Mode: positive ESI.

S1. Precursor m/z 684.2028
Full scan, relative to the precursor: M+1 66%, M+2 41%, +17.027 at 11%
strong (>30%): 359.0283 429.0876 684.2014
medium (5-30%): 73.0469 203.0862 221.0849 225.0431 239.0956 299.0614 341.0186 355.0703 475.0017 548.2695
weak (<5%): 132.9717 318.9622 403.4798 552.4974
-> Reads as siloxane background ion. Retention time: 4.7 min. Collision energy 21.

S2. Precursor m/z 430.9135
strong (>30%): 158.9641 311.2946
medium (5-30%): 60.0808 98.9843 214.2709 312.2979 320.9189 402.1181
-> Reads as inorganic or metal-containing ion. A better scan would help confirm this. The spectrum may be mixed. Retention time: 4.7 min. Collision energy 21.

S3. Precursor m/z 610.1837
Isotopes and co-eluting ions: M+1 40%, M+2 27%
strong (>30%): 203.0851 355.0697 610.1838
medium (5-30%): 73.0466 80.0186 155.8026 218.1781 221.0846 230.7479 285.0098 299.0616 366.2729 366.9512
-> Reads as siloxane background ion. Retention time: 4.7 min. Collision energy 21.

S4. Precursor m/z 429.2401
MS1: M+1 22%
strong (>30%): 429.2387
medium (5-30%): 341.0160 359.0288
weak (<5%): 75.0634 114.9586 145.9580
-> Reads as siloxane background ion. A better scan would help confirm this. Retention time: 4.7 min. Collision energy 21.

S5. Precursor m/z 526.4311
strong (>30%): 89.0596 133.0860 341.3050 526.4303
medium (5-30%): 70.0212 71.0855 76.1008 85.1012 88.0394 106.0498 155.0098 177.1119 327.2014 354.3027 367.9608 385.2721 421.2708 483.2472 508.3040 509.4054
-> Best ion formula, uncertain: C27H60NO8+. Class: Organooxygen compounds. The spectrum may be mixed. Retention time: 4.8 min. Collision energy 21.
Annotated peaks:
- 71.0855 C5H11+
- 85.1012 C6H13+
- 327.2014 C14H31O8+
- 509.4054 C27H57O8+ (loss of NH3)
- 526.4303 precursor

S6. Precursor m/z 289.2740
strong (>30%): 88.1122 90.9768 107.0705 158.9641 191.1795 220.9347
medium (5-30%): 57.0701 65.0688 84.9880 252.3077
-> Best ion formula, uncertain: C17H37O3+. The call may need more than this one scan. The spectrum may be mixed. Retention time: 4.8 min. Collision energy 21.

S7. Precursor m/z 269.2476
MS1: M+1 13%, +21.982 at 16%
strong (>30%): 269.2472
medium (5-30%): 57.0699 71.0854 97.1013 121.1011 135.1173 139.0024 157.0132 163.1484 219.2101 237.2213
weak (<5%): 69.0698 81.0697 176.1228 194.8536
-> Tentatively the lipid FA 16:1 methyl ester (C17H32O2, [M+H]+). Retention time: 4.8 min. Collision energy 21.
Annotated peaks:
- 57.0699 C4H9+
- 69.0698 C5H9+
- 71.0854 C5H11+
- 81.0697 C6H9+
- 97.1013 C7H13+
- 121.1011 C9H13+
- 135.1173 C10H15+
- 219.2101 C16H27+ (loss of CH6O2)
- 237.2213 C16H29O+ (loss of CH4O)
- 269.2472 precursor

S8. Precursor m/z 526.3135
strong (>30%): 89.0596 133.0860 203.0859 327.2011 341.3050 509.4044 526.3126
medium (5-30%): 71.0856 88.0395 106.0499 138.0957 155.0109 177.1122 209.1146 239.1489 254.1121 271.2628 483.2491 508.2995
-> Probably LPS 18:0, C24H48NO9P, as [M+H]+. The spectrum may be mixed. Retention time: 4.8 min. Collision energy 21.
Annotated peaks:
- 71.0856 C5H11+
- 88.0395 C3H6NO2+
- 89.0596 C4H9O2+
- 106.0499 C3H8NO3+
- 133.0860 C6H13O3+
- 155.0109 C3H8O5P+
- 177.1122 C8H17O4+
- 203.0859 C16H11+
- 239.1489 C10H23O6+
- 271.2628 C17H35O2+
- 341.3050 C21H41O3+
- 526.3126 precursor

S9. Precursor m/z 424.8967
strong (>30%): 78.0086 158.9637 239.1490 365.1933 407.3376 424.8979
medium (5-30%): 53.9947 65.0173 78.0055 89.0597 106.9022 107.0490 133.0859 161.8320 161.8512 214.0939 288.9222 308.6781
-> No confident formula. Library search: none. The spectrum may be mixed. Retention time: 4.8 min. Collision energy 21.

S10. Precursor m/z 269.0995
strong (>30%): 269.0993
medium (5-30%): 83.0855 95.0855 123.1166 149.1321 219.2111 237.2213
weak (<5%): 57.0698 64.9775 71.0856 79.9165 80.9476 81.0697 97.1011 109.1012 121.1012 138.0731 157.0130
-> Best ion formula, uncertain: C17H17OS+. The call may need more than this one scan. The spectrum may be mixed. Retention time: 4.8 min. Collision energy 21.

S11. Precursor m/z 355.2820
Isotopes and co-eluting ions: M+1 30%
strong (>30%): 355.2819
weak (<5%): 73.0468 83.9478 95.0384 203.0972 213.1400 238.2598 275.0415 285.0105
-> Reads as siloxane background ion. A better scan would help confirm this. Retention time: 4.8 min. Collision energy 21.

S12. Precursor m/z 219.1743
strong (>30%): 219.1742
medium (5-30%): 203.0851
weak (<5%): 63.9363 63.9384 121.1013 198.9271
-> Best ion formula, uncertain: C15H23O+. Retention time: 4.8 min. Collision energy 21.

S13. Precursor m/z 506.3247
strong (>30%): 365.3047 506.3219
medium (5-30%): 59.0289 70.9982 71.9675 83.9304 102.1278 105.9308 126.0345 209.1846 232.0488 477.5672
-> Probably LPE 20:2, C25H48NO7P, as [M+H]+. A better scan would help confirm this. The spectrum may be mixed. Retention time: 4.8 min. Collision energy 21.
Annotated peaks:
- 102.1278 C6H16N+
- 365.3047 C23H41O3+
- 506.3219 precursor

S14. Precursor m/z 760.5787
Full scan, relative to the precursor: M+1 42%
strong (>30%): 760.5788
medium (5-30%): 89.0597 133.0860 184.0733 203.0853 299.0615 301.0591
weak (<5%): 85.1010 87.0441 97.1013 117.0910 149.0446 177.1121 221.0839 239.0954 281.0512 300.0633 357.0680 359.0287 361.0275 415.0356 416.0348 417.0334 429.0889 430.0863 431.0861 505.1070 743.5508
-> Losses from the precursor: NH3 to 743.5508. No confident formula. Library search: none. Retention time: 4.9 min. Collision energy 21.

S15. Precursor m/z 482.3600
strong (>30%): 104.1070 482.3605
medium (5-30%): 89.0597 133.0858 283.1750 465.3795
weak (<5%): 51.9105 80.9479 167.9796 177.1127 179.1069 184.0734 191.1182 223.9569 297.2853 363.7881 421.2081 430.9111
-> Candidate ion formulas, none certain: C24H53NO6P+ 0.59. The first would be C24H52NO6P as [M+H]+. Assuming C24H53NO6P+: fragments: 184.0734 C5H15NO4P+, 104.1070 C5H14NO+. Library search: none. The spectrum may be mixed. Retention time: 4.9 min. Collision energy 21.

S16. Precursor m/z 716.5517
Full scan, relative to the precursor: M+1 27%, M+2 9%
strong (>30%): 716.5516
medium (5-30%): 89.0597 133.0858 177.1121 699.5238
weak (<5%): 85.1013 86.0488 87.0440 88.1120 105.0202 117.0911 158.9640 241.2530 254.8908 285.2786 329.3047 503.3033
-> C36H78NO12+; most likely C36H74O12 as [M+NH4]+. No structure assigned. Class: Organooxygen compounds. Retention time: 4.9 min. Collision energy 21.
Annotated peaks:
- 85.1013 C6H13+
- 87.0440 C4H7O2+
- 89.0597 C4H9O2+
- 117.0911 C6H13O2+
- 133.0858 C6H13O3+
- 177.1121 C8H17O4+
- 241.2530 C16H33O+
- 285.2786 C18H37O2+
- 329.3047 C20H41O3+
- 699.5238 C36H75O12+ (loss of NH3)
- 716.5516 precursor
Possible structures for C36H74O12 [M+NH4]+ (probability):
- CCCCCCCCCCCCCCOCCOCCOCCOCCOCCOCCOCCOCCOCCOCCOCCO, p=0.46
- not listed, p=0.54

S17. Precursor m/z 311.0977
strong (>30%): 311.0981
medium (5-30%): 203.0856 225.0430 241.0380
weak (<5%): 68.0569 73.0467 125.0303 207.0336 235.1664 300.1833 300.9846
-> Reads as siloxane background ion. Retention time: 4.9 min. Collision energy 21.

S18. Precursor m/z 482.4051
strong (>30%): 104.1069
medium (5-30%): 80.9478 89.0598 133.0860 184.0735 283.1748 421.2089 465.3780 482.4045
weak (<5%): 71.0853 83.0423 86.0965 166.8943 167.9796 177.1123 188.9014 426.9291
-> Best ion formula, uncertain: C25H56NO7+. The spectrum may be mixed. Retention time: 4.9 min. Collision energy 21.
Annotated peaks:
- 283.1748 C12H27O7+
- 465.3780 C25H53O7+ (loss of NH3)
- 482.4045 precursor

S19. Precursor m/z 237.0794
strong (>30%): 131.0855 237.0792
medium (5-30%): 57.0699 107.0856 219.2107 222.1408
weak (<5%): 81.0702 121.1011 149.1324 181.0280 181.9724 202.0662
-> Candidate ion formulas, none certain: C12H14ClN2O+ 0.26. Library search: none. The spectrum may be mixed. Retention time: 4.9 min. Collision energy 21.

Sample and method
Source: Homo sapiens; human cytomegalovirus
Instrument: Thermo Orbitrap Exploris 240
Strain: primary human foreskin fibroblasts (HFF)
Time: 72 hours post infection
Material: cultured primary fibroblast cells
Treatment: HCMV infection with vehicle (water)
Method: positive mode, reversed phase C18
Sample: dna synthesis inhibtor: H20 Time
Project: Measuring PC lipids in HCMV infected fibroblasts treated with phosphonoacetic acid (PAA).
